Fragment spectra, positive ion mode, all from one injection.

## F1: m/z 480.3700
+ <15% | 81.070 [C6H9+]	95.086 [C7H11+]	107.086 [C8H11+]	109.101 [C8H13+]	121.101	123.117 [C9H15+]	133.101 [C10H13+]	135.117 [C10H15+]	145.101 [C11H13+]	147.117 [C11H15+]	159.117 [C12H15+]	165.091 [C10H13O2+]	189.127 [C13H17O+]	253.195 [C19H25+]	255.210 [C19H27+]	410.314	428.324
++ 15-50% | 409.310 [C28H41O2+ (H9NO3 lost)]	427.320 [C28H43O3+ (2 H2O + NH3 lost)]
+++ >50% | 149.096 [C10H13O+]
Call: Ion C28H50NO5+, likely [M+NH4]+ of C28H46O5; structure open. This scan alone may not settle the call. (p = 0.72). Retention 304 s.

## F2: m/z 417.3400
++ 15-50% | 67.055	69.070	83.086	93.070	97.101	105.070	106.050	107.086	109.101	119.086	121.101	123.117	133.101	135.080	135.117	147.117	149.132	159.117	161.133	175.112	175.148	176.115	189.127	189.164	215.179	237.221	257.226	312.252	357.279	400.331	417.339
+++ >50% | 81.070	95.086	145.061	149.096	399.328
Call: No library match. No formula scored well. Small ions: 161.133 C12H17+, 159.117 C12H15+, 149.132 C11H17+, 147.117 C11H15+, 135.117 C10H15+, 133.101 C10H13+, 123.117 C9H15+, 119.086 C9H11+, 109.101 C8H13+, 107.086 C8H11+, 106.050 C3H8NO3+, 105.070 C8H9+, 97.101 C7H13+, 95.086 C7H11+, 93.070 C7H9+, 83.086 C6H11+, 81.070 C6H9+, 69.070 C5H9+, 67.055 C5H7+. Retention 305 s.

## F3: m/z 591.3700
+ <15% | 67.055 [C5H7+]	69.070 [C5H9+]	89.060 [C4H9O2+]	91.054 [C7H7+]	97.101 [C7H13+]	119.085 [C9H11+]	123.117 [C9H15+]	125.096 [C8H13O+]	131.086 [C10H11+]	135.117 [C10H15+]	137.096 [C9H13O+]	149.096 [C10H13O+]	151.112 [C10H15O+]	161.132 [C12H17+]	167.106 [C10H15O2+]	171.117 [C13H15+]	173.133 [C13H17+]	187.111 [C13H15O+]	315.194	373.274	447.346
++ 15-50% | 81.070 [C6H9+]	93.070 [C7H9+]	95.086 [C7H11+]	107.086 [C8H11+]	109.101 [C8H13+]	121.101	133.101 [C10H13+]	140.068	145.101 [C11H13+]	147.117 [C11H15+]	159.117 [C12H15+]	277.216
+++ >50% | 277.089 [C9H18NaO8+]	355.264	591.376 [C28H56NaO11+ precursor]
Call: Best ion formula, uncertain: C28H56NaO11+. Another ion of the same compound would help confirm this. (p = 0.85). Retention 305 s.

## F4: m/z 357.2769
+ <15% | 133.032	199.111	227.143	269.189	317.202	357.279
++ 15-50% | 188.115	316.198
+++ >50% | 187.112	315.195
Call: Best ion formula, uncertain: C24H37O2+. Some main peaks are unassigned, so the spectrum may be mixed. Retention 306 s.

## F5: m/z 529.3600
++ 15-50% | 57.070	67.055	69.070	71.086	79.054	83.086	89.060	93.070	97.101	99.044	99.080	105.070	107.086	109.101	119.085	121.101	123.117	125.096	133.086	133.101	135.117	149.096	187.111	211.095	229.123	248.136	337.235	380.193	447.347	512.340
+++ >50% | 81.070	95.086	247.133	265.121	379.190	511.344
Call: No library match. Candidate ion formulas, none certain: C25H53O11+ (81% of fragment height). Small ions: 135.117 C10H15+, 133.101 C10H13+, 123.117 C9H15+, 119.085 C9H11+, 109.101 C8H13+, 107.086 C8H11+, 105.070 C8H9+, 97.101 C7H13+, 95.086 C7H11+, 93.070 C7H9+, 89.060 C4H9O2+, 83.086 C6H11+, 81.070 C6H9+, 79.054 C6H7+, 71.086 C5H11+, 69.070 C5H9+, 67.055 C5H7+, 57.070 C4H9+. Possible markers: 89.060 (polyethylene glycol unit). Retention 306 s.

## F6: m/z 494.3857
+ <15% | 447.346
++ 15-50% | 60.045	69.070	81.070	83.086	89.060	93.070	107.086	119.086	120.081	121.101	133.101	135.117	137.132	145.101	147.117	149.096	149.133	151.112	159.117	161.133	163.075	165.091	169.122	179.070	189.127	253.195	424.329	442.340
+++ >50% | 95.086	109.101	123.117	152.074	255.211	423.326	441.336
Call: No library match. No formula scored well. Small ions: 161.133 C12H17+, 159.117 C12H15+, 149.133 C11H17+, 147.117 C11H15+, 145.101 C11H13+, 137.132 C10H17+, 135.117 C10H15+, 133.101 C10H13+, 123.117 C9H15+, 120.081 C8H10N+, 119.086 C9H11+, 109.101 C8H13+, 107.086 C8H11+, 95.086 C7H11+, 93.070 C7H9+, 89.060 C4H9O2+, 83.086 C6H11+, 81.070 C6H9+, 69.070 C5H9+, 60.045 C2H6NO+. Possible markers: 120.081 (phenylalanine immonium), 89.060 (polyethylene glycol unit). Retention 308 s.

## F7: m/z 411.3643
+ <15% | 69.070 [C5H9+]	81.070 [C6H9+]	83.086 [C6H11+]	95.086 [C7H11+]	109.101 [C8H13+]	150.100	190.131	203.143 [C14H19O+]	411.365 [C29H47O+ precursor]
++ 15-50% | 175.112 [C12H15O+]
+++ >50% | 149.096 [C10H13O+]	189.127 [C13H17O+]
Call: Tentatively CC(C)=CCCC(C)CCCC(C)=CCCC1(C)CCc2cc(C)c(C)c(C)c2O1 or a related isomer (C29H46O, [M+H]+). Class: Prenol lipids. (p = 0.51). Retention 309 s.
Ranked candidates: CC(C)=CCCC(C)CCCC(C)=CCCC1(C)CCc2cc(C)c(C)c(C)c2O1 as [M+H]+ (0.09) | CC(C)=CCCC(C)CCCC(C)CCCC1(C)CCc2c(C)c(O)c(C)c(C)c2O1 as [M+H-H2O]+ (0.06) | CC(C)=CCCC(C)CCCC(C)=CCCC1(C)CCc2c(C)cc(C)c(C)c2O1 as [M+H]+ (in silico) (0.03) | not listed (0.82)

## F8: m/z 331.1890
++ 15-50% | 55.055 [C4H7+]	57.070 [C4H9+]	67.055 [C5H7+]	91.054 [C7H7+]	93.070 [C7H9+]	105.070 [C8H9+]	107.086 [C8H11+]	111.117 [C8H15+]	119.086 [C9H11+]	121.101	123.117 [C9H15+]	133.101 [C10H13+ (C10H14O4 lost)]	135.117 [C10H15+ (C10H12O4 lost)]	147.117 [C11H15+ (C9H12O4 lost)]	149.133 [C11H17+ (C9H10O4 lost)]	161.133 [C12H17+ (C8H10O4 lost)]	163.148 [C12H19+ (C8H8O4 lost)]	175.148 [C13H19+ (C7H8O4 lost)]	189.164 [C14H21+ (C6H6O4 lost)]	197.132 [C15H17+ (C5H10O4 lost)]	203.107 [C13H15O2+ (C7H12O2 lost)]	246.229	253.195 [C19H25+ (CH2O4 lost)]	264.240	267.174 [C19H23O+ (CH2O2 + H2O lost)]	286.188
+++ >50% | 69.070 [C5H9+]	81.070 [C6H9+]	83.086 [C6H11+]	95.086 [C7H11+]	97.101 [C7H13+]	109.101 [C8H13+]	245.226	263.237	285.184 [C19H25O2+ (CH2O2 lost)]	331.189 [C20H27O4+ precursor]
Call: Ion C20H27O4+, likely [M+H]+ of C20H26O4; structure open. This scan alone may not settle the call. (p = 0.75). Retention 309 s.

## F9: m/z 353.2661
+ <15% | 81.070 [C6H9+]	95.086 [C7H11+]	107.086 [C8H11+]	109.101 [C8H13+]	121.101	122.109	123.117 [C9H15+]	133.101 [C10H13+]	147.117 [C11H15+]	164.120	193.122 [C12H17O2+ (C9H20O2 lost)]	230.140	255.210 [C19H27+ (C2H10O4 lost)]	272.213 [C19H28O+•]	303.223	318.219
++ 15-50% | 302.219
+++ >50% | 301.216 [C20H29O2+ (CH8O2 lost)]	353.267 [C21H37O4+ precursor]
Call: Best ion formula, uncertain: C21H37O4+. This scan alone may not settle the call. (p = 0.88). Retention 311 s.

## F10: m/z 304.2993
+ <15% | 67.055 [C5H7+]	69.070 [C5H9+]	81.070 [C6H9+]	92.058	93.070 [C7H9+]	95.086 [C7H11+]	105.070 [C8H9+ (C13H29N lost)]	107.086 [C8H11+ (C13H27N lost)]	109.101 [C8H13+ (C13H25N lost)]	119.086 [C9H11+ (C12H27N lost)]	121.101	123.117 [C9H15+ (C12H23N lost)]	133.101 [C10H13+ (C11H25N lost)]	135.117 [C10H15+ (C11H23N lost)]	147.117 [C11H15+ (C10H23N lost)]	149.096	149.133 [C11H17+ (C10H21N lost)]	180.102	213.241
++ 15-50% | 58.066 [C3H8N+]	212.237 [C14H30N+ (C7H8 lost)]
+++ >50% | 91.054 [C7H7+]	304.299 [C21H38N+ precursor]
Call: Best ion formula, uncertain: C21H38N+. This scan alone may not settle the call. (p = 0.84). Retention 311 s.
Ranked candidates: Benzododecinium, CCCCCCCCCCCC[N+](C)(C)Cc1ccccc1 as [M]+ (0.08) | CCC1CCC2C3CCC4CC(N)CCC4(C)C3CCC12C as [M+H]+ (0.03) | not listed (0.89)

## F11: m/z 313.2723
+ <15% | 55.055 [C4H7+]	57.070 [C4H9+]	67.055 [C5H7+]	71.086 [C5H11+]	93.070 [C7H9+]	105.070 [C8H9+]	107.086 [C8H11+]	111.117 [C8H15+]	119.085 [C9H11+ (C10H26O3 lost)]	121.101	123.117 [C9H15+ (C10H22O3 lost)]	135.117 [C10H15+ (C9H22O3 lost)]	147.117 [C11H15+ (C8H22O3 lost)]	149.132 [C11H17+ (C8H20O3 lost)]	151.112 [C10H15O+ (C9H22O2 lost)]	161.132 [C12H17+ (C7H20O3 lost)]	163.148 [C12H19+ (C7H18O3 lost)]	173.133	175.148	185.096	211.148	246.230	266.162	284.172
++ 15-50% | 69.070 [C5H9+]	81.070 [C6H9+]	83.086 [C6H11+]	95.086 [C7H11+]	97.101 [C7H13+]	109.101 [C8H13+]	133.101 [C10H13+ (C9H24O3 lost)]	159.117 [C12H15+ (C7H22O3 lost)]	245.226 [C18H29+ (CH8O3 lost)]	254.198	263.237 [C18H31O+ (CH6O2 lost)]
+++ >50% | 253.195
Call: Composition C19H37O3+; not identified further. (p = 1.00). Retention 312 s.

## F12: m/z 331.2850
+ <15% | 55.055 [C4H7+]	57.070 [C4H9+]	67.055 [C5H7+]	71.086 [C5H11+]	91.054 [C7H7+]	93.070 [C7H9+]	105.070 [C8H9+]	107.086 [C8H11+]	111.117 [C8H15+]	119.086 [C9H11+]	123.117 [C9H15+]	135.117 [C10H15+ (C9H24O4 lost)]	137.132 [C10H17+ (C9H22O4 lost)]	147.117 [C11H15+ (C8H24O4 lost)]	149.133 [C11H17+ (C8H22O4 lost)]	151.112 [C10H15O+ (C9H24O3 lost)]	159.117 [C12H15+ (C7H24O4 lost)]	161.133 [C12H17+ (C7H22O4 lost)]	163.148 [C12H19+ (C7H20O4 lost)]	175.148 [C13H19+ (C6H20O4 lost)]	189.164	211.149	246.230	264.240
++ 15-50% | 69.070 [C5H9+]	81.070 [C6H9+]	83.086 [C6H11+]	95.086 [C7H11+]	97.101 [C7H13+]	109.101 [C8H13+]	121.101	133.101 [C10H13+ (C9H26O4 lost)]	245.226 [C18H29+ (CH10O4 lost)]	254.198	263.237 [C18H31O+ (CH8O3 lost)]
+++ >50% | 253.195
Call: Best ion formula, uncertain: C19H39O4+. (p = 0.82). Retention 312 s.

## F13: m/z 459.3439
+ <15% | 57.070 [C4H9+]	67.055 [C5H7+]	69.070 [C5H9+]	83.086 [C6H11+]	85.065 [C5H9O+]	93.070 [C7H9+]	97.101 [C7H13+]	105.070 [C8H9+]	107.086 [C8H11+]	119.086 [C9H11+]	121.101	123.080 [C8H11O+]	125.096 [C8H13O+]	133.101 [C10H13+]	135.117 [C10H15+]	137.133 [C10H17+]	139.112 [C9H15O+]	145.101 [C11H13+]	147.117 [C11H15+]	149.132 [C11H17+]	150.099	159.117 [C12H15+]	161.133 [C12H17+]	173.133 [C13H17+]	187.149 [C14H19+]	189.127 [C13H17O+]	423.326 [C29H43O2+ (2 H2O lost)]	441.337 [C29H45O3+ (H2O lost)]	447.349
++ 15-50% | 81.070 [C6H9+]	95.086 [C7H11+]	109.101 [C8H13+]	123.117 [C9H15+]	165.091 [C10H13O2+]	442.333
+++ >50% | 149.096 [C10H13O+]
Call: Best ion formula, uncertain: C29H47O4+. This scan alone may not settle the call. (p = 0.81). Retention 312 s.

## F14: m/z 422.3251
+ <15% | 105.070 [C8H9+]	123.117 [C9H15+]	187.148 [C14H19+]	227.179 [C17H23+ (C8H21NO4 lost)]
++ 15-50% | 69.070 [C5H9+]	81.070 [C6H9+]	89.060	93.070 [C7H9+]	95.086 [C7H11+]	107.086 [C8H11+]	109.101 [C8H13+]	119.085 [C9H11+]	121.101	133.101 [C10H13+]	135.117 [C10H15+]	147.117 [C11H15+]	149.096 [C10H13O+]	149.133 [C11H17+]	159.117 [C12H15+]	161.133 [C12H17+]	199.148 [C15H19+]	201.164 [C15H21+]	213.164 [C16H21+]	215.180 [C16H23+]	310.260	327.268 [C23H35O+ (C2H9NO3 lost)]	337.252 [C24H33O+ (CH11NO3 lost)]	356.267	369.279 [C25H37O2+ (2 H2O + NH3 lost)]	374.277	406.303
+++ >50% | 145.101 [C11H13+]	309.257 [C23H33+ (C2H11NO4 lost)]	355.263 [C24H35O2+ (CH9NO2 lost)]	373.274 [C24H37O3+ (CH7NO lost)]	405.300 [C25H41O4+ (NH3 lost)]
Call: Likely methyl (3alpha)-3-hydroxy-12-oxocholan-24-oate, COC(=O)CCC(C)C1CCC2C3CCC4CC(O)CCC4(C)C3CC(=O)C12C or a close isomer (C25H40O4, [M+NH4]+). Class: Steroids and steroid derivatives. (p = 0.90). Retention 312 s.
Ranked candidates for C25H40O4 [M+NH4]+: methyl (3alpha)-3-hydroxy-12-oxocholan-24-oate, COC(=O)CCC(C)C1CCC2C3CCC4CC(O)CCC4(C)C3CC(=O)C12C (0.35) | COC1CCC2(C)C(CCC3C2CC(=O)C2(C)C(C(C)CCC(=O)O)CCC32)C1 (0.09) | COC(=O)CCC(C)C1CCC2C3CCC4CCCCC4(C)C3C(O)C(=O)C12C (0.03) | not listed (0.53)

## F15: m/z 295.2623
++ 15-50% | 55.018 [C3H3O+]	55.055 [C4H7+]	57.070 [C4H9+]	71.086 [C5H11+]	79.054 [C6H7+]	83.086 [C6H11+]	91.054 [C7H7+]	97.065 [C6H9O+ (C13H26O lost)]	97.101 [C7H13+ (C12H22O2 lost)]	99.080 [C6H11O+ (C13H24O lost)]	105.070 [C8H9+ (C11H26O2 lost)]	111.080 [C7H11O+ (C12H24O lost)]	119.086 [C9H11+ (C10H24O2 lost)]	123.117 [C9H15+ (C10H20O2 lost)]	125.096 [C8H13O+ (C11H22O lost)]	133.101 [C10H13+ (C9H22O2 lost)]	135.117 [C10H15+ (C9H20O2 lost)]	137.096 [C9H13O+ (C10H22O lost)]	139.112 [C9H15O+ (C10H20O lost)]	147.117 [C11H15+ (C8H20O2 lost)]	149.133 [C11H17+ (C8H18O2 lost)]	151.112 [C10H15O+ (C9H20O lost)]	161.132 [C12H17+ (C7H18O2 lost)]	179.143 [C12H19O+ (C7H16O lost)]	245.226 [C18H29+ (CH6O2 lost)]	259.205	278.219
+++ >50% | 67.055 [C5H7+]	69.070 [C5H9+]	81.070 [C6H9+]	93.070 [C7H9+]	95.085 [C7H11+]	107.086 [C8H11+ (C11H24O2 lost)]	109.101 [C8H13+ (C11H22O2 lost)]	121.101	277.216
Call: Ion C19H35O2+, likely [M+H]+ of C19H34O2; structure open. (p = 0.72). Retention 313 s.

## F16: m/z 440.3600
+ <15% | 57.070 [C4H9+]	67.055 [C5H7+]	69.070 [C5H9+]	83.086 [C6H11+]	85.065 [C5H9O+]	93.070 [C7H9+]	105.070 [C8H9+]	107.086 [C8H11+]	119.086 [C9H11+]	133.101 [C10H13+]	135.117 [C10H15+]	145.101 [C11H13+]	147.117 [C11H15+]	149.132 [C11H17+]	159.117 [C12H15+]	161.133 [C12H17+]	165.091 [C10H13O2+]	173.132 [C13H17+]	175.148 [C13H19+]	177.112 [C8H17O4+]	187.148 [C14H19+]	213.164 [C16H21+]	239.179 [C18H23+]	255.210	283.175 [C12H27O7+ (C10H23N lost)]
++ 15-50% | 71.086 [C5H11+]	81.070 [C6H9+]	85.101 [C6H13+]	95.086 [C7H11+]	109.101 [C8H13+]	121.101	123.117 [C9H15+]	133.086 [C6H13O3+]	423.327
+++ >50% | 89.060 [C4H9O2+]	149.096 [C10H13O+]
Call: Ion C22H50NO7+, likely [M+NH4]+ of C22H46O7; structure open. Class: Organooxygen compounds. This scan alone may not settle the call. (p = 0.92). Retention 313 s.
Ranked candidates for C22H46O7 [M+NH4]+: CCCCCCCCCCOCCOCCOCCOCCOCCOCCO (0.41) | CC(C)CCCCCCCOCCOCCOCCOCCOCCOCCO (0.05) | not listed (0.54)

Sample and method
Species: Rattus norvegicus
Mass spectrometer: Q Exactive
Sample metadata: material: feces
Data set: ONR RatStudy
